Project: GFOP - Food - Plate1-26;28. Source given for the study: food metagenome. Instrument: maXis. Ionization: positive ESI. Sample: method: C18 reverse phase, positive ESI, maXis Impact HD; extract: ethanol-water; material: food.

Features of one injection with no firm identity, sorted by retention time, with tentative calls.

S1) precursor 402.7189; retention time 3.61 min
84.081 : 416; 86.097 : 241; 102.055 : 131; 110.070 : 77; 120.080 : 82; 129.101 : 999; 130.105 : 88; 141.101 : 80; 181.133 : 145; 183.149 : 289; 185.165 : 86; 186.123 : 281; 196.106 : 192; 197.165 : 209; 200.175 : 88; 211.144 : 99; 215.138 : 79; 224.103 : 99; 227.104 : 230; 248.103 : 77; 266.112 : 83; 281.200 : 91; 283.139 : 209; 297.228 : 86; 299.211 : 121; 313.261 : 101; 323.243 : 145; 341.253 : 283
Low-mass fragments fit 120.080 C8H10N+, 110.070 C5H8N3+, 102.055 C4H8NO2+, 84.081 C5H10N+.

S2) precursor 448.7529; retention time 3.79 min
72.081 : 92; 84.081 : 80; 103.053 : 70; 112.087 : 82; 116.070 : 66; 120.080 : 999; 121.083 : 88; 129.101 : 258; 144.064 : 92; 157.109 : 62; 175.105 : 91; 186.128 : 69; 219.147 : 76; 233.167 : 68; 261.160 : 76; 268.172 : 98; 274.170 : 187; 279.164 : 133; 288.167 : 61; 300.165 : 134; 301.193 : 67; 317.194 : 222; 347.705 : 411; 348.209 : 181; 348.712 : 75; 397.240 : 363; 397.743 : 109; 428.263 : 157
Low-mass fragments fit 120.080 C8H10N+, 116.070 C5H10NO2+, 84.081 C5H10N+, 72.081 C4H10N+.

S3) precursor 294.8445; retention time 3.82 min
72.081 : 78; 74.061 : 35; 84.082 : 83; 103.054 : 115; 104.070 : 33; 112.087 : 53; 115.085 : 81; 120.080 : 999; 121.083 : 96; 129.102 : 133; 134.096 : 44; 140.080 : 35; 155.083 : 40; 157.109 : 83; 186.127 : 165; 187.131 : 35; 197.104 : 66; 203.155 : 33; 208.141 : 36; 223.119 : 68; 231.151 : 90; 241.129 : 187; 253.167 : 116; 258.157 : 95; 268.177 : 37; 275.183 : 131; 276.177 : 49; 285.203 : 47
Low-mass fragments fit 72.081 C4H10N+.

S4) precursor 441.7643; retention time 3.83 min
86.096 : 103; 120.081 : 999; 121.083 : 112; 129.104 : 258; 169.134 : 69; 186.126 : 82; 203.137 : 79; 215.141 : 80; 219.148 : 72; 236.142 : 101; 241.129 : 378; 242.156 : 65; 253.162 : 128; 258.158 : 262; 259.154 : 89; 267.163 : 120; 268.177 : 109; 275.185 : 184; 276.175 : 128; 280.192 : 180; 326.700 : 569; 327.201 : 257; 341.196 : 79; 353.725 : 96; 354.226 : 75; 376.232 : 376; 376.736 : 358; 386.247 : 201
Low-mass fragments fit 169.134 C9H17N2O+, 120.081 C8H10N+, 86.096 C5H12N+.

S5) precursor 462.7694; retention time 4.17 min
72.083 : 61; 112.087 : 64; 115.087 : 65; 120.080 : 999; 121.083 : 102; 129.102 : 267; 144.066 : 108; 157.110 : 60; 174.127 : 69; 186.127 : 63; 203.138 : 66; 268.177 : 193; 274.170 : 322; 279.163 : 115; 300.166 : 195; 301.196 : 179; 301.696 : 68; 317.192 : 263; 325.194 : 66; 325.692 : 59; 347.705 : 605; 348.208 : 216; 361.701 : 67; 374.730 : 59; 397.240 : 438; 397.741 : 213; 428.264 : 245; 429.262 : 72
Low-mass fragments fit 174.127 C12H16N+, 144.066 C6H10NO3+, 120.080 C8H10N+, 115.087 C5H11N2O+.

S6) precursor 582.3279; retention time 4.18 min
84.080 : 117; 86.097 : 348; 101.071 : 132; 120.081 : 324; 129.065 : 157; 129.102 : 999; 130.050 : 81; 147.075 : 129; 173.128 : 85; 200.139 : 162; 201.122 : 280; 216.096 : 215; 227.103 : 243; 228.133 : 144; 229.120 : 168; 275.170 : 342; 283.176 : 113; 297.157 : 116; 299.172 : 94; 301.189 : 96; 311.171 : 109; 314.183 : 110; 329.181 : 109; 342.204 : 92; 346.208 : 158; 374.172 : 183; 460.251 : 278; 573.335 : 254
Low-mass fragments fit 130.050 C5H8NO3+, 120.081 C8H10N+, 101.071 C4H9N2O+, 86.097 C5H12N+, 84.080 C5H10N+.

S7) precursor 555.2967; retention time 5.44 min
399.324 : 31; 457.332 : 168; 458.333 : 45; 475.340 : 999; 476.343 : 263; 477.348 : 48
[M+Na]+ of C27H48O8S; a weak lead is CC(CCCC(CO)CO)C1CCC2C3C(O)CC4CC(OS(=O)(=O)O)CCC4(C)C3CC(O)C12C or something close to it. Likely class: Steroids and steroid derivatives. Another ion of the same compound would help confirm this. Confidence 0.52.
Annotated peaks: m/z 475.340 C27H48NaO5+

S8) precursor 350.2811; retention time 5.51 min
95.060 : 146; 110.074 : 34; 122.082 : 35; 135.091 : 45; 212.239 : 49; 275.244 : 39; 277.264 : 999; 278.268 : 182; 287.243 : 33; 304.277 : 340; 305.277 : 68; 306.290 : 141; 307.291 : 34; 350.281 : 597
Mass differences fit CO2 to 306.290. Low-mass fragments fit 95.060 C5H7N2+.

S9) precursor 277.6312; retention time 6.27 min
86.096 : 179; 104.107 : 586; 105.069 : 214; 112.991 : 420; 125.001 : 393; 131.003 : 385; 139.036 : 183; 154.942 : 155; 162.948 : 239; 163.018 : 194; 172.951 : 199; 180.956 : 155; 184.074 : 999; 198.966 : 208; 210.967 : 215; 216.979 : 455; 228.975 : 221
No confident match or formula.

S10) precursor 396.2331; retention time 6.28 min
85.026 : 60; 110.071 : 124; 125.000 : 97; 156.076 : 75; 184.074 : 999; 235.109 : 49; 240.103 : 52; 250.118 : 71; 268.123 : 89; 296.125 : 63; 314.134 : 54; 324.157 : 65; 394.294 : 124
Low-mass fragments fit 156.076 C6H10N3O2+, 110.071 C5H8N3+.

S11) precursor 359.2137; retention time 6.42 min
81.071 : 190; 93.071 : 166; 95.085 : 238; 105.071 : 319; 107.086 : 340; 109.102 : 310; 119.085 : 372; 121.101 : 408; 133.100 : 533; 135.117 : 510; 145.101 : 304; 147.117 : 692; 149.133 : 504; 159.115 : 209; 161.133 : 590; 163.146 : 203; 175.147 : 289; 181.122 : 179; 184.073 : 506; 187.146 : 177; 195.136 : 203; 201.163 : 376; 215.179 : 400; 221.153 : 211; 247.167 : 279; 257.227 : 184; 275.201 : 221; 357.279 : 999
Low-mass fragments fit 161.133 C12H17+, 149.133 C11H17+, 147.117 C11H15+, 145.101 C11H13+, 135.117 C10H15+, 133.100 C10H13+, 121.101 C9H13+, 119.085 C9H11+, 109.102 C8H13+, 107.086 C8H11+, 95.085 C7H11+.

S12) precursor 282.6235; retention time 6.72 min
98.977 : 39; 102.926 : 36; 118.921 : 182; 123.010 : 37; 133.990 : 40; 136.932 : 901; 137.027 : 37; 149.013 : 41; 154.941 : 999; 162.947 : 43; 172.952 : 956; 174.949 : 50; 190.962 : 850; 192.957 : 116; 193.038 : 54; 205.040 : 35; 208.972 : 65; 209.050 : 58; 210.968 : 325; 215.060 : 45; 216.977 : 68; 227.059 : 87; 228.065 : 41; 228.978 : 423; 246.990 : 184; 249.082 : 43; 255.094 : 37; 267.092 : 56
Reads as inorganic or metal-containing ion. Confidence 0.80.

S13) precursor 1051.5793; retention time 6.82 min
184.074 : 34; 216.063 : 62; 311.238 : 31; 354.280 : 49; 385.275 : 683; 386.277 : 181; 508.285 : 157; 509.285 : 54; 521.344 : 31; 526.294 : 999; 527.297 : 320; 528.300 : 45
Ion formula probably C54H89N2O14P2+. Some main peaks are unassigned, so the spectrum may be mixed.

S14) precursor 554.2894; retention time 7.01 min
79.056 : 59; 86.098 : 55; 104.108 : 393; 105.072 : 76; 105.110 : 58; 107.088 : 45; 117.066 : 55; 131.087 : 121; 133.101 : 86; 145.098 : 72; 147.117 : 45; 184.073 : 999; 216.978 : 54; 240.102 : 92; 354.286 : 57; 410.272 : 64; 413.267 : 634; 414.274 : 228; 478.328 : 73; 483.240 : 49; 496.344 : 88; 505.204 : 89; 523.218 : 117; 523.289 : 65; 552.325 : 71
Mass differences fit C2H8NO4P to 413.267. Low-mass fragments fit 133.101 C10H13+, 104.108 C5H14NO+.

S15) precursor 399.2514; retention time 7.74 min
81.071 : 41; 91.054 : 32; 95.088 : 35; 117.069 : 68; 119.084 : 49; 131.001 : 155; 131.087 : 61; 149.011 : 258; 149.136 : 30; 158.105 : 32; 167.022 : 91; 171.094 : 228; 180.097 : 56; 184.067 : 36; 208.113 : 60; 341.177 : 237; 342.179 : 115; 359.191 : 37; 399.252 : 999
The ion is C23H36NaO4+. Another ion of the same compound would help confirm this.

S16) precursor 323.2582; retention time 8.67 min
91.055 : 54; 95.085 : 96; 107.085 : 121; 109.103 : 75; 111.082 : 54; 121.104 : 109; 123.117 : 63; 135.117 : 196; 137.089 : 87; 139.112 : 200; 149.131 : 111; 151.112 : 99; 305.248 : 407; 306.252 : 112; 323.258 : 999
[M+H]+ of C20H34O3; a weak lead is CCCc1oc(CCCCCCCCCCC(=O)O)c(C)c1C or something close to it. Confidence 0.53.
Ranked candidates for C20H34O3 [M+H]+: CCCc1oc(CCCCCCCCCCC(=O)O)c(C)c1C (0.53) | CCCCCc1oc(CCCCCCCCC(=O)O)c(C)c1C (0.03) | other (0.44)
Annotated peaks: m/z 91.055 C7H7+ | m/z 95.085 C7H11+ | m/z 107.085 C8H11+ | m/z 123.117 C9H15+ | m/z 135.117 C10H15+ | m/z 139.112 C9H15O+ | m/z 149.131 C11H17+ | m/z 151.112 C10H15O+ | m/z 305.248 C20H33O2+ | m/z 323.258 C20H35O3+ precursor

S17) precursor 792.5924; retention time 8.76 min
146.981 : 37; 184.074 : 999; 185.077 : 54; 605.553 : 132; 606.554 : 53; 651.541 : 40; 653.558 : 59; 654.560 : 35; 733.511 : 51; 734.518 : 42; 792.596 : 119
Likely formula C46H82NO7P ([M+H]+, ion C46H83NO7P+). Likely class: Glycerophospholipids. Confidence 0.79.

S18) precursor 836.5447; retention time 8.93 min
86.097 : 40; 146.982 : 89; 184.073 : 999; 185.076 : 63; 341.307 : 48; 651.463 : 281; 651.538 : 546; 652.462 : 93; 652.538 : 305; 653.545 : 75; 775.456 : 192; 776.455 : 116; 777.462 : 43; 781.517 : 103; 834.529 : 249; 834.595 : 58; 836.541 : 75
Likely formula C46H78NO10P ([M+H]+, ion C46H79NO10P+).

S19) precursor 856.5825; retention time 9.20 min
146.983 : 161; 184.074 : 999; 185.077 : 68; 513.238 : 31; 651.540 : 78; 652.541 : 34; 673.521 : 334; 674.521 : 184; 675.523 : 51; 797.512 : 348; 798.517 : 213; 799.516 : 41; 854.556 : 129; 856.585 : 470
The ion is C48H84NNaO8P+. Likely class: Glycerophospholipids. This scan alone may not settle the call. Confidence 0.95.
Annotated peaks: m/z 673.521 C45H69O4+ | m/z 797.512 C45H75NaO8P+ | m/z 798.517 C45H76NaO8P+• | m/z 856.585 C48H84NNaO8P+ precursor
